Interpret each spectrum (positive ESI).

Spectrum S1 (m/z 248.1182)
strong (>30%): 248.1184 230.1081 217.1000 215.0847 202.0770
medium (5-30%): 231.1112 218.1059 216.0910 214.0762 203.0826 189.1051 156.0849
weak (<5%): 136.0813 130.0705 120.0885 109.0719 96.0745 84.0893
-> Precursor loses H2O to 230.1081, C2H6O to 202.0770. Retention 152 s.

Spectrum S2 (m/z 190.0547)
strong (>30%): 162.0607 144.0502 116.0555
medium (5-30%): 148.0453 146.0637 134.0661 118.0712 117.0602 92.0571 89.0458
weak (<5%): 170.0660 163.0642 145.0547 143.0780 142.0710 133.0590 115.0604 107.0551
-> Likely metal adduct ion. Retention 156 s.

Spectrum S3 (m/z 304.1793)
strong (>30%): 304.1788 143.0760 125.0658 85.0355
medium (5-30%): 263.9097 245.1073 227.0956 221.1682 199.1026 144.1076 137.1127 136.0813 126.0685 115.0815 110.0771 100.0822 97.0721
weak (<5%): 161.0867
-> Composition C14H26NO6+; not identified further. Some main peaks are unassigned, so the spectrum may be mixed. Retention 145 s.

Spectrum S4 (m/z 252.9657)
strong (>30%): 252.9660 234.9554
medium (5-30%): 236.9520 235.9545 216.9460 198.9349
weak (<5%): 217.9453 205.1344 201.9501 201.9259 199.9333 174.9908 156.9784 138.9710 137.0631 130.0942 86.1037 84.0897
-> Likely inorganic or metal-containing ion. Retention 133 s.

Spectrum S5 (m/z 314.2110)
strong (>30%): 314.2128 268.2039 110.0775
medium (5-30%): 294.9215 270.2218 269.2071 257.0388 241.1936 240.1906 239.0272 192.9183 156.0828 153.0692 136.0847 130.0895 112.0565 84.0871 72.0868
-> Precursor loses CH2O2 to 268.2039. Fragments with one fitting formula: 156.0828 C11H10N+. Retention 138 s.

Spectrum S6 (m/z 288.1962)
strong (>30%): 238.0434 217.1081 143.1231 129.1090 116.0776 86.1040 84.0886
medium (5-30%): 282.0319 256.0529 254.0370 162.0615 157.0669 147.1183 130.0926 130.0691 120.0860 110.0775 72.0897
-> Tentative composition C13H26N3O4+. This scan alone may not settle the call. Some main peaks are unassigned, so the spectrum may be mixed. Retention 171 s.

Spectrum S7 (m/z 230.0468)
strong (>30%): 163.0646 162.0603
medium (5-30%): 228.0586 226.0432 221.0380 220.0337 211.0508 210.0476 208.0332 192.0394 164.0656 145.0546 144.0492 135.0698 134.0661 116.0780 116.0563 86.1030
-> Tentative composition C7H13NNaO4S+. Another ion of the same compound would help confirm this. Retention 157 s.

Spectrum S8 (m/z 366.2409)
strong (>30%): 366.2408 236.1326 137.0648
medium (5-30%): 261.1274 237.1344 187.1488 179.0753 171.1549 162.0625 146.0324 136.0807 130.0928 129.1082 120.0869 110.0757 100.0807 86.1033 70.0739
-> Ion C19H32N3O4+, likely [M+H]+ of C19H31N3O4; structure open. Retention 172 s.
Assigned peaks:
  187.1488 C14H19+
  366.2408 C19H32N3O4+ (precursor)

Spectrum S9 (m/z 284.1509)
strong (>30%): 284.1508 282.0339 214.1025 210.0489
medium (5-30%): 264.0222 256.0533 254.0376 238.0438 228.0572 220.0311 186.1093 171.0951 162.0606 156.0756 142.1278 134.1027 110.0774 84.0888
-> No annotation. Retention 165 s.

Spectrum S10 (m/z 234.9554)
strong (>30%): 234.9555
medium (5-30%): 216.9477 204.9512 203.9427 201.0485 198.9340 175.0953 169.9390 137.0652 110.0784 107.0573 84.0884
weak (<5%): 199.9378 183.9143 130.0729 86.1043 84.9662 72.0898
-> Likely inorganic or metal-containing ion. This scan alone may not settle the call. Retention 144 s.

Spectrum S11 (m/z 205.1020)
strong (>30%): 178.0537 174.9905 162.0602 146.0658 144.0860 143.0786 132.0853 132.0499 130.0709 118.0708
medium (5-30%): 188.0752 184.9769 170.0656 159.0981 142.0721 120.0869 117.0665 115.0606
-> Precursor loses NH3 to 188.0752, H2O + NH3 to 170.0656, C2H5NO2 to 130.0709. Retention 153 s.

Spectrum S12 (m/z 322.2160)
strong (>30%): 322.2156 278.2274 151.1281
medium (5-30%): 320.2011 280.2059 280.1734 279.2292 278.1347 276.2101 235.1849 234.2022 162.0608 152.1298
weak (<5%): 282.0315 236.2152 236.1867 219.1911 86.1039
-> Precursor loses C2H2O to 280.2059, CO2 to 278.2274, CH2O2 to 276.2101. Retention 168 s.

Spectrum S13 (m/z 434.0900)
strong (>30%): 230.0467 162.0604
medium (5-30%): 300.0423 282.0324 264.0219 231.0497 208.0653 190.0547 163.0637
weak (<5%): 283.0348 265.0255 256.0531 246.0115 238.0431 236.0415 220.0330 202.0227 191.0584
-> Formula candidates: C15H20N3O10S+ (100% of fragment height). Retention 160 s.

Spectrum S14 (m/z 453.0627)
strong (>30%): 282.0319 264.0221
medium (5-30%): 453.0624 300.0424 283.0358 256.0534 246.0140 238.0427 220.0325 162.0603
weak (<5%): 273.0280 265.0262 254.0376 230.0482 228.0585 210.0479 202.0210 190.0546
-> Formula candidates: C18H17N2O10S+ (98% of fragment height). Retention 159 s.

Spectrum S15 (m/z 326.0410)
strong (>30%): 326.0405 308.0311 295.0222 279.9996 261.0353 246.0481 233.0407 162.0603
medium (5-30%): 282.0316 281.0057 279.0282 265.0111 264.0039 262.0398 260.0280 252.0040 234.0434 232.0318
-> Composition C11H12N5O3S2+; not identified further. Retention 163 s.

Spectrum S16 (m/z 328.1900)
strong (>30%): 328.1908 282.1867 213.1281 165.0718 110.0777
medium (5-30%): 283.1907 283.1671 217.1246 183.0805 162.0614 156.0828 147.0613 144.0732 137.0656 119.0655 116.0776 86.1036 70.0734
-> Tentative composition C15H26N3O5+. This scan alone may not settle the call. Retention 154 s.

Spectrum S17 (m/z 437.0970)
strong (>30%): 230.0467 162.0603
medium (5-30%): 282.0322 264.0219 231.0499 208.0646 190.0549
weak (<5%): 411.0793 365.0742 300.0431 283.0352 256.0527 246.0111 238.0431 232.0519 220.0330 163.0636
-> Tentative composition C20H18N2NaO8+. Retention 160 s.
Assigned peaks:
  230.0467 C12H8NO4+

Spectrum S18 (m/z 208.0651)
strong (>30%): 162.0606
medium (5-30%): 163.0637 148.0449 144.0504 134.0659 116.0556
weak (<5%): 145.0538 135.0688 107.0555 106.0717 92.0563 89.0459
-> Ion C7H14NO4S+, likely [M+H]+ of C7H13NO4S; structure open. Class: Carboxylic acids and derivatives. This scan alone may not settle the call. Retention 156 s.
Assigned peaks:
  148.0449 C5H10NO2S+
  162.0606 C6H12NO2S+

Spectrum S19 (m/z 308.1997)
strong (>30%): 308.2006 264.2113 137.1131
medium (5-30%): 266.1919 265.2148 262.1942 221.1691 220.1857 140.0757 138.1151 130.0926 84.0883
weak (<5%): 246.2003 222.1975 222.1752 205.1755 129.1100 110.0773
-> Tentative composition C16H26N3O3+. This scan alone may not settle the call. Retention 152 s.

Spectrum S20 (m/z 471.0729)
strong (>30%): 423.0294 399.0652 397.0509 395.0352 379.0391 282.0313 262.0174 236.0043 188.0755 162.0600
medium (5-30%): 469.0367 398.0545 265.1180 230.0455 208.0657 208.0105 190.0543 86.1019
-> Likely metal adduct ion. Retention 162 s.

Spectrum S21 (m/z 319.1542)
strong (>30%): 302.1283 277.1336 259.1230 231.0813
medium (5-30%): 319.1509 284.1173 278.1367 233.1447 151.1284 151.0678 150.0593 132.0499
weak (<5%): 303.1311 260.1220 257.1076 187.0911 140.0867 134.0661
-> Tentative composition C14H19N6O3+. This scan alone may not settle the call. Retention 171 s.
Assigned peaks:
  259.1230 C13H15N4O2+
  277.1336 C13H17N4O3+
  284.1173 C14H14N5O2+
  302.1283 C14H16N5O3+
  319.1509 C14H19N6O3+ (precursor)

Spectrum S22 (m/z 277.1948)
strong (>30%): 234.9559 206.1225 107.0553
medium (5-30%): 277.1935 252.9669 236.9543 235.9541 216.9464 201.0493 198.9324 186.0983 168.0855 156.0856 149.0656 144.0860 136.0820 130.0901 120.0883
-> Tentative composition C16H25N2O2+. This scan alone may not settle the call. Some main peaks are unassigned, so the spectrum may be mixed. Retention 151 s.

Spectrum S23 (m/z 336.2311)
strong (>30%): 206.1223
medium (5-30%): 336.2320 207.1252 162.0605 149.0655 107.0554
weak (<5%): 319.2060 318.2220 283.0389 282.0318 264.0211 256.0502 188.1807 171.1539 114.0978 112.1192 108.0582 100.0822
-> Tentative composition C18H30N3O3+. This scan alone may not settle the call. Some main peaks are unassigned, so the spectrum may be mixed. Retention 162 s.

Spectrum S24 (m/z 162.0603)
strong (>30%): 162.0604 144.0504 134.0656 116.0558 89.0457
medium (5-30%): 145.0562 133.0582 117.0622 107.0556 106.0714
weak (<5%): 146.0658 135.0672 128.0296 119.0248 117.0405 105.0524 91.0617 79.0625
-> Tentative composition C6H12NO2S+. This scan alone may not settle the call. Retention 157 s.

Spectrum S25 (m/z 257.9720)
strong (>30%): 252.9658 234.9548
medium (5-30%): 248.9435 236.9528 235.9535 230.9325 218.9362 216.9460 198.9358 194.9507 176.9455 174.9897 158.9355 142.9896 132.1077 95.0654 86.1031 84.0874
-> Likely inorganic or metal-containing ion. Retention 117 s.

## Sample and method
Source: Mus musculus
Instrument: impact
Study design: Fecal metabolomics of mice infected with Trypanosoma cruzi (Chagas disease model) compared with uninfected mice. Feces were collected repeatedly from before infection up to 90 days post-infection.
Latitude and longitude as deposited: 32.84 N, 117.26 W
Method: LC-MS C18 positive ESI, maXis Impact
Time: day 0 post-infection
Extract: 50% methanol
Health: Chagas disease (infected)
Treatment: Trypanosoma cruzi infection (CL+Luc)
Material: feces
Infection phase: pre
